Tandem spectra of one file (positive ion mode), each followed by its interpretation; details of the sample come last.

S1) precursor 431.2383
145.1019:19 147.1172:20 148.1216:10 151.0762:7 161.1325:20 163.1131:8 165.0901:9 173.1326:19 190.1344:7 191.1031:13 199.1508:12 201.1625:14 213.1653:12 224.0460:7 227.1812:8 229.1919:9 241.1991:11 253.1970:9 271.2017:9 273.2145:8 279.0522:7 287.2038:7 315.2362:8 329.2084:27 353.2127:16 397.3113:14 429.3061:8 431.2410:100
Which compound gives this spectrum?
Best ion formula, uncertain: C23H36NaO6+. tR 7.0 min.

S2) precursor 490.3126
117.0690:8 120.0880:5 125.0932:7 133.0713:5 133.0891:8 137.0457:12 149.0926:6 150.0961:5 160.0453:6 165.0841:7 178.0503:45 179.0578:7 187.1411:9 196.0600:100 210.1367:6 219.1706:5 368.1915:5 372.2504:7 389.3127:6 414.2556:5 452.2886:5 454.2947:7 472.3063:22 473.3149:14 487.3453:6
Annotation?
Small ions: 137.0457 C5H5N4O+, 117.0690 C9H9+. No confident formula. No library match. tR 5.6 min.

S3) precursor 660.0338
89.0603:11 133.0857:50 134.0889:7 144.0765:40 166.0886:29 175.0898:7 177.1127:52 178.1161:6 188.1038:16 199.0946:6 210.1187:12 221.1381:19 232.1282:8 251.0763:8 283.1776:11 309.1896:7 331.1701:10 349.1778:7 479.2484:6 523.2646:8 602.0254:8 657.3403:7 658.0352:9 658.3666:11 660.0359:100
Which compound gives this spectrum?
Small ions: 144.0765 C5H10N3O2+, 133.0857 C6H13O3+. No confident formula. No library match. tR 3.9 min.

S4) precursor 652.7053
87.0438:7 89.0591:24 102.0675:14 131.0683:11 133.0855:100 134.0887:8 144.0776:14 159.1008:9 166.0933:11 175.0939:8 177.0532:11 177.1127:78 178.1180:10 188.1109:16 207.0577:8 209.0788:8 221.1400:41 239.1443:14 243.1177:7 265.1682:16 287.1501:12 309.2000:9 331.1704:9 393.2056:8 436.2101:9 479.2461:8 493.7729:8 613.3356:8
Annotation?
Small ions: 133.0855 C6H13O3+, 89.0591 C4H9O2+, 87.0438 C4H7O2+. No confident formula. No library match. tR 3.9 min.

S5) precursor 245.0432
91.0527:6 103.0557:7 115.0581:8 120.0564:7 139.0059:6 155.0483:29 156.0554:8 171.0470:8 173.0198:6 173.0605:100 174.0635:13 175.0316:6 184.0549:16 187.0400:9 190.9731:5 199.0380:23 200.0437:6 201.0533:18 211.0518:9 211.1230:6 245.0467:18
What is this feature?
Ion formula C13H9O5+; adduct and structure open. tR 2.7 min.

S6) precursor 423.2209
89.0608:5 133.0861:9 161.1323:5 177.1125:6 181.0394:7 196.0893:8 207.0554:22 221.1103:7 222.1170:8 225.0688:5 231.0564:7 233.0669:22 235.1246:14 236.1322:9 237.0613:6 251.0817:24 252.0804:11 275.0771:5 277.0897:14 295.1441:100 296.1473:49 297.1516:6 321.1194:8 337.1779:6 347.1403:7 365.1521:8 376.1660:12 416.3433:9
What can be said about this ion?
Small ions: 161.1323 C12H17+, 133.0861 C6H13O3+. No confident formula. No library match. tR 3.3 min.

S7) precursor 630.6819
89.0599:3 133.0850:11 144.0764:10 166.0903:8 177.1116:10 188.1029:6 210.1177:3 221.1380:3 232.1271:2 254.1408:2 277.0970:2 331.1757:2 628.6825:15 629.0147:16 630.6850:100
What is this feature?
Small ions: 144.0764 C5H10N3O2+, 89.0599 C4H9O2+. No confident formula. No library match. tR 3.9 min.

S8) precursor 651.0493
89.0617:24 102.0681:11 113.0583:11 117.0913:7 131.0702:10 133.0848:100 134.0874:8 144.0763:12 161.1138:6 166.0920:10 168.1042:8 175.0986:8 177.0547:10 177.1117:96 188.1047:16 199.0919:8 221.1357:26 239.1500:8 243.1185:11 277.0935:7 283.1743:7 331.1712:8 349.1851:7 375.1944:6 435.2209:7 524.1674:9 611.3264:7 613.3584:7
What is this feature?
Small ions: 144.0763 C5H10N3O2+, 131.0702 C6H11O3+, 117.0913 C6H13O2+. No confident formula. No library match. tR 3.9 min.

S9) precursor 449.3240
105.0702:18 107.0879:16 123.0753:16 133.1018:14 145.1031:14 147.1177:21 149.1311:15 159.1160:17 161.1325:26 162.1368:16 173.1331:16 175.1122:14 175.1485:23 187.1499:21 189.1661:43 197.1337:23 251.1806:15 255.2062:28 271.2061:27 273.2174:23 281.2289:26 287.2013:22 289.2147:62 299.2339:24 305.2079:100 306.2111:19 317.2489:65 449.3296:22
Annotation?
Ion formula C27H45O5+; adduct and structure open. This scan alone may not settle the call. tR 6.0 min.

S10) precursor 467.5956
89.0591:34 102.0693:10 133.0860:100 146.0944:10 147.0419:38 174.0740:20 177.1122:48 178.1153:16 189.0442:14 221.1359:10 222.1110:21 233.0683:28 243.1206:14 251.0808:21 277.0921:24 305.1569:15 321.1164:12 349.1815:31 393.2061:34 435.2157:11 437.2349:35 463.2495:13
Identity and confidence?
Small ions: 133.0860 C6H13O3+, 89.0591 C4H9O2+. No confident formula. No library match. tR 3.5 min.

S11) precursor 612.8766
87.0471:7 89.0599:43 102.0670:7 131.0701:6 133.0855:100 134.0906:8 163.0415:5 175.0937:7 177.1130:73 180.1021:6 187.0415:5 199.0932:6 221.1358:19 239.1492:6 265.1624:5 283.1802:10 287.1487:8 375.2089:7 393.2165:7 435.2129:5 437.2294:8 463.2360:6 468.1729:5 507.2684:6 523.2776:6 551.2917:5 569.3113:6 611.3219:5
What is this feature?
Small ions: 133.0855 C6H13O3+, 131.0701 C6H11O3+, 89.0599 C4H9O2+. No confident formula. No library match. tR 3.3 min.

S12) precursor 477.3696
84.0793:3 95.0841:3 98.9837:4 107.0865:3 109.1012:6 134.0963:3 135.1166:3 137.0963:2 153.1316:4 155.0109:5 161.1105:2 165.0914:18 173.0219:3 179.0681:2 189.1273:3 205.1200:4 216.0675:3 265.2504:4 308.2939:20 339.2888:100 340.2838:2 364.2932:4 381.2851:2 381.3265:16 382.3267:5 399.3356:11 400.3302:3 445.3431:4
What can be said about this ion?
Small ions: 165.0914 C10H13O2+, 109.1012 C8H13+. No confident formula. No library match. tR 7.4 min.

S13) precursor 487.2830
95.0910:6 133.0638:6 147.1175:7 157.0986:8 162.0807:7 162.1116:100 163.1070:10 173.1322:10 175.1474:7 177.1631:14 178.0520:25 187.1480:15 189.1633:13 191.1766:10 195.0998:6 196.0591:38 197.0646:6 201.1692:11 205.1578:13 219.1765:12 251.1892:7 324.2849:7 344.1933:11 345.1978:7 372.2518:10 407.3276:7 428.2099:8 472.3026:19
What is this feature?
Small ions: 173.1322 C13H17+, 163.1070 C6H15N2O3+. No confident formula. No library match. tR 5.7 min.

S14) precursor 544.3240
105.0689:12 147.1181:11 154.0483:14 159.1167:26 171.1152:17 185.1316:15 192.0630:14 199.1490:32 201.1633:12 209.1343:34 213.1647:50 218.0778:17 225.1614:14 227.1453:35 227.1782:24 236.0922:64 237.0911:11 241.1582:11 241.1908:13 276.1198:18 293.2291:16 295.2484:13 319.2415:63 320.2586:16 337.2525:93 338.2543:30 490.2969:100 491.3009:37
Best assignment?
Ion C31H46NO7+, likely [M+H]+ of C31H45NO7; structure open. Class: Steroids and steroid derivatives. tR 5.7 min.
Peaks:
105.0689: C8H9+
159.1167: C12H15+
185.1316: C14H17+
201.1633: C15H21+
227.1782: C17H23+
236.0922: C12H14NO4+
237.0911: C16H13O2+
241.1582: C17H21O+
319.2415: C24H31+
320.2586: C20H34NO2+
337.2525: C24H33O+
Candidates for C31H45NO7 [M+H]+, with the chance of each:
CC(CCC(=O)Nc1ccc(O)c(C(=O)O)c1)C1CCC2C3C(O)CC4CC(O)CCC4(C)C3CC(O)C12C (in silico) (0.19)
not listed (0.81)

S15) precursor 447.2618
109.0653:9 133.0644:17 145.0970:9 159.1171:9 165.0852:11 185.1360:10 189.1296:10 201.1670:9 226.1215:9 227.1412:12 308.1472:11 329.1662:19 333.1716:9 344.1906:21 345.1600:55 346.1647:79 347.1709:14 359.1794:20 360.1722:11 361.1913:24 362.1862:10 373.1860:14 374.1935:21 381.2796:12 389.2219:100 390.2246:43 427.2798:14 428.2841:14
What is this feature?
Small ions: 159.1171 C12H15+, 145.0970 C6H13N2O2+. No confident formula. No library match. tR 5.5 min.

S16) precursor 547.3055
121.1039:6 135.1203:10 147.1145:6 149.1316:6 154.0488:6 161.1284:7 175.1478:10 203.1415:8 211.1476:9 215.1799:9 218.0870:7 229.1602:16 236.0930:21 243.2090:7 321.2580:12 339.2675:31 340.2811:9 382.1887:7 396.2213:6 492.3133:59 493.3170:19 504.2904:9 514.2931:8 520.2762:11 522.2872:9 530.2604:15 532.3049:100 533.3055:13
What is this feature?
Small ions: 161.1284 C7H17N2O2+, 149.1316 C11H17+. No confident formula. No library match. tR 7.2 min.

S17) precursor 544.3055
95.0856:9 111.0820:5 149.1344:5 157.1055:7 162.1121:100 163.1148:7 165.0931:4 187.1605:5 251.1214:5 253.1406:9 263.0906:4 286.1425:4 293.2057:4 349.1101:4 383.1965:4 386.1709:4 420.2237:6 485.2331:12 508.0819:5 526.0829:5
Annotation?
Mass differences fit C3H9N to 485.2331. Small ions: 162.1121 C7H16NO3+, 95.0856 C7H11+. No confident formula. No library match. tR 5.1 min.

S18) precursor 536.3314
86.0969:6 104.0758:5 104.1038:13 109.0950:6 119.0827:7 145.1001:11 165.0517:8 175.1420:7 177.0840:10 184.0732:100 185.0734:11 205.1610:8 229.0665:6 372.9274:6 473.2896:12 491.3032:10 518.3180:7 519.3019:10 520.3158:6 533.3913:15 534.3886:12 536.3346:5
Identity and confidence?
Ion C26H51NO8P+, likely [M+H]+ of C26H50NO8P; structure open. Class: Glycerophospholipids. tR 5.5 min.
Peaks:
86.0969: C5H12N+
145.1001: C11H13+
184.0732: C5H15NO4P+
473.2896: C24H44NO6P+•
536.3346: C26H51NO8P+ (precursor)

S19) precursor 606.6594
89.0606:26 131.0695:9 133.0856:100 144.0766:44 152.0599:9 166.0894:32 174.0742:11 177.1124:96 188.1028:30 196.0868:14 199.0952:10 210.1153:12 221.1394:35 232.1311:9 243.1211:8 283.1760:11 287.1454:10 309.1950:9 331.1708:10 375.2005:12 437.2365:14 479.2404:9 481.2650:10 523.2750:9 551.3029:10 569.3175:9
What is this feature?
Small ions: 144.0766 C5H10N3O2+, 133.0856 C6H13O3+. No confident formula. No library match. tR 3.8 min.

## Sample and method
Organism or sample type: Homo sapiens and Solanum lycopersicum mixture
Acquired on: maXis
Preparation in this study: Extraction in 70/30 MeOH/water, Oasis HLB SPE, resuspension with amitriptyline internal standard. UHPLC on Kinetex C18 or C18 polar columns, Maxis II qTOF, positive mode, triplicate injections.
Extract: 70/30 methanol/water, SPE Oasis HLB
Serum percent: 0
Material: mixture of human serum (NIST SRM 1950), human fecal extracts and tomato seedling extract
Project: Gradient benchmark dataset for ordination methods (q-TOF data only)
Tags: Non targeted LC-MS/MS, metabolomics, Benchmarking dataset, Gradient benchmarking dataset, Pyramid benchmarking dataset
